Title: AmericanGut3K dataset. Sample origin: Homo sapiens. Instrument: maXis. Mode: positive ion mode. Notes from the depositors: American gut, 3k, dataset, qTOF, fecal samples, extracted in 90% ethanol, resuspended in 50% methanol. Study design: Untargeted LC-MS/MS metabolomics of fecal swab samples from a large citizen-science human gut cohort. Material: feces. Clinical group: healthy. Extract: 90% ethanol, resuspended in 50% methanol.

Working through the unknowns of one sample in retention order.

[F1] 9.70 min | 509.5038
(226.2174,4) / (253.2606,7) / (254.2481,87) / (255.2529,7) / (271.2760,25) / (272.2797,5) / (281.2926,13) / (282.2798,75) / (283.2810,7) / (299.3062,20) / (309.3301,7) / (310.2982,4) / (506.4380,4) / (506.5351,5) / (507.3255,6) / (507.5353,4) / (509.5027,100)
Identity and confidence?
Ion formula probably C32H65N2O2+. This scan alone may not settle the call.
Chance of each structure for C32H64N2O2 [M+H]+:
  0.09 N-[2-(tetradecanoylamino)ethyl]hexadecanamide, CCCCCCCCCCCCCCCC(=O)NCCNC(=O)CCCCCCCCCCCCC
  0.03 N-[4-(tetradecanoylamino)butyl]tetradecanamide, CCCCCCCCCCCCCC(=O)NCCCCNC(=O)CCCCCCCCCCCCC
  0.88 other

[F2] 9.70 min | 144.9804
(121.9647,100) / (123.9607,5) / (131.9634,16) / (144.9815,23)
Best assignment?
Likely inorganic or metal-containing ion.

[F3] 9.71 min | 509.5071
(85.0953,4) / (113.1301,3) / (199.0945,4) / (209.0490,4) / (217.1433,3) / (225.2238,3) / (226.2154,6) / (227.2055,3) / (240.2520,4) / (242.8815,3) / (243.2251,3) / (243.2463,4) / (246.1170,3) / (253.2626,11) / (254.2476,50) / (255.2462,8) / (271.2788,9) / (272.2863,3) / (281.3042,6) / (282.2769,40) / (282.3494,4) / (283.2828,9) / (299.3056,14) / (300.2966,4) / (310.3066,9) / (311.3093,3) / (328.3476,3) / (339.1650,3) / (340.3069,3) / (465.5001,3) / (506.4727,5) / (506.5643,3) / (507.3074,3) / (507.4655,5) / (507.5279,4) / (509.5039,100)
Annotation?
Ion formula probably C32H65N2O2+. This scan alone may not settle the call.

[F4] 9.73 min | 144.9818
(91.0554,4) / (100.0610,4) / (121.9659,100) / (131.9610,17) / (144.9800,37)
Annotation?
Likely inorganic or metal-containing ion.

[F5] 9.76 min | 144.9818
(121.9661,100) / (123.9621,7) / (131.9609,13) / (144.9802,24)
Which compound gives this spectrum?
Likely inorganic or metal-containing ion.

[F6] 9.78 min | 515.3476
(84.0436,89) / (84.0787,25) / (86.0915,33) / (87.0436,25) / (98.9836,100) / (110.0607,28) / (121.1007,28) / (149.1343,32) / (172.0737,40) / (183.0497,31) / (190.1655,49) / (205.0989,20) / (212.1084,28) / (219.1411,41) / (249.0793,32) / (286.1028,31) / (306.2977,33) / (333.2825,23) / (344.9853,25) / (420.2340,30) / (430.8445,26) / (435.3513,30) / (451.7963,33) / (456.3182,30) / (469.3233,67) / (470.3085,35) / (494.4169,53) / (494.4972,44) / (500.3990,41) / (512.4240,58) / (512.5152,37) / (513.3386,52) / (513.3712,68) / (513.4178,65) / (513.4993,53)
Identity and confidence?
Fragments with one fitting formula: 121.1007 C9H13+, 110.0607 C6H8NO+, 87.0436 C4H7O2+, 84.0436 C4H6NO+. Often a marker: 84.0436 (glutamate or glutamine fragment); isomers are possible. No confident formula. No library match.

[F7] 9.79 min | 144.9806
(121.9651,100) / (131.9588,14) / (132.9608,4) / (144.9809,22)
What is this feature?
Ion formula probably C2H7ClO3P+. This scan alone may not settle the call. Much of the strong signal is not assigned to this ion.

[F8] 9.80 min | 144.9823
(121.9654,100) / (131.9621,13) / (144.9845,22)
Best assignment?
Ion formula probably C5H2N2NaS+. Much of the strong signal is not assigned to this ion.

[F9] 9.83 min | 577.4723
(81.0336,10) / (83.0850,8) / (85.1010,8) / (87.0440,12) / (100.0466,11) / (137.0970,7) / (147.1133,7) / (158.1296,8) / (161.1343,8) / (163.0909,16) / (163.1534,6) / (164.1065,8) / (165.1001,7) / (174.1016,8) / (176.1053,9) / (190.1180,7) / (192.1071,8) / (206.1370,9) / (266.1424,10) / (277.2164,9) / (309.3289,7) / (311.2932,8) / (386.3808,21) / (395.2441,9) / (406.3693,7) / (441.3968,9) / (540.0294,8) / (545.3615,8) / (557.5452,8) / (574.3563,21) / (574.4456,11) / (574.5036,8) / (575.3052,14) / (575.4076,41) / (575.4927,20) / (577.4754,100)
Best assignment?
Fragments with one fitting formula: 174.1016 C10H12N3+, 87.0440 C4H7O2+, 85.1010 C6H13+, 83.0850 C6H11+, 81.0336 C5H5O+. No confident formula. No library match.

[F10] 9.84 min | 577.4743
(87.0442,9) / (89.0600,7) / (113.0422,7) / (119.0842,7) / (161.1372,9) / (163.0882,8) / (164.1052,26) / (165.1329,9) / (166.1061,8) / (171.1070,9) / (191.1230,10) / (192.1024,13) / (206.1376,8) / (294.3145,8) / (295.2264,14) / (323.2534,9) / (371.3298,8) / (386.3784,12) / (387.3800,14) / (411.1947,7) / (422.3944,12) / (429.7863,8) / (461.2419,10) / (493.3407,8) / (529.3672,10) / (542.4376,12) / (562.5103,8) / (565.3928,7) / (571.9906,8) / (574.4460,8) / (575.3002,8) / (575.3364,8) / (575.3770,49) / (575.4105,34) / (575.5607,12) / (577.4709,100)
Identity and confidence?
Mass differences fit H2O + NH3 to 542.4376. Fragments with one fitting formula: 89.0600 C4H9O2+, 87.0442 C4H7O2+. No confident formula. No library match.

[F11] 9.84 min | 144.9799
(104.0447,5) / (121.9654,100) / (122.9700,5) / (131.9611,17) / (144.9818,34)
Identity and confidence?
Likely inorganic or metal-containing ion.

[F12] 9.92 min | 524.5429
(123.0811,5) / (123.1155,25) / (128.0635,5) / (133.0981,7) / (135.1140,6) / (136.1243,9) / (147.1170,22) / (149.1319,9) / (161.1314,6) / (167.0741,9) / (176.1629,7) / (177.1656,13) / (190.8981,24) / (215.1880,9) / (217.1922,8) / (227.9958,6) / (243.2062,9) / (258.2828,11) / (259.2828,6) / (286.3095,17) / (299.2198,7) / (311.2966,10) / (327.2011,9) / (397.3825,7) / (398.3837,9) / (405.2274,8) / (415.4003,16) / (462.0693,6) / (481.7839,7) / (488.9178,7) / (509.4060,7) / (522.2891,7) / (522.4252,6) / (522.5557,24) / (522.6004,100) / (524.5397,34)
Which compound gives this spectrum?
Fragments with one fitting formula: 161.1314 C12H17+, 149.1319 C11H17+, 147.1170 C11H15+, 123.0811 C8H11O+. No confident formula. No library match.

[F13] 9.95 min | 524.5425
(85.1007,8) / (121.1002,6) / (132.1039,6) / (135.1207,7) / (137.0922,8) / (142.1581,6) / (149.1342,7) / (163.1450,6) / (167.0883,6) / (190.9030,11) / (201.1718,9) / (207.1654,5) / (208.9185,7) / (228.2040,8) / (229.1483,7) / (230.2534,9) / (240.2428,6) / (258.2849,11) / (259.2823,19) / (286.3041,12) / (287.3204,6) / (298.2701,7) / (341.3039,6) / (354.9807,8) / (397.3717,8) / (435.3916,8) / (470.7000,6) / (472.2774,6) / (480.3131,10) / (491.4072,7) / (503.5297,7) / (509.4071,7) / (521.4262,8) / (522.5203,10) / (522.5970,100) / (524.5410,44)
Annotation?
Fragments with one fitting formula: 142.1581 C9H20N+, 121.1002 C9H13+, 85.1007 C6H13+. No confident formula. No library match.

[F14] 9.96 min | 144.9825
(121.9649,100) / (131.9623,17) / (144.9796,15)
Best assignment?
Ion formula probably C5H2N2NaS+. Much of the strong signal is not assigned to this ion.

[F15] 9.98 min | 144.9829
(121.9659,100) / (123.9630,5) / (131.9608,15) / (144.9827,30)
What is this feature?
Likely inorganic or metal-containing ion.

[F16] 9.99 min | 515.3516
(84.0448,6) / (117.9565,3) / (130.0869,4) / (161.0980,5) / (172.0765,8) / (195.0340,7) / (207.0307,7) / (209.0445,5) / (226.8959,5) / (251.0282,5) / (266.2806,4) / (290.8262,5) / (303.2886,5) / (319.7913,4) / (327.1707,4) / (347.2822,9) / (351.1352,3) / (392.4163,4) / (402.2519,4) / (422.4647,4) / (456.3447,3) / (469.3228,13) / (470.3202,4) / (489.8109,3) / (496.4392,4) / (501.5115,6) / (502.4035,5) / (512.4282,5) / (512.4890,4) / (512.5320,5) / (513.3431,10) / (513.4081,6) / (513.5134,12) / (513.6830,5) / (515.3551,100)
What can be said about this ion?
Fragments with one fitting formula: 130.0869 C6H12NO2+, 84.0448 C4H6NO+. Often a marker: 84.0448 (glutamate or glutamine fragment); isomers are possible. No confident formula. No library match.
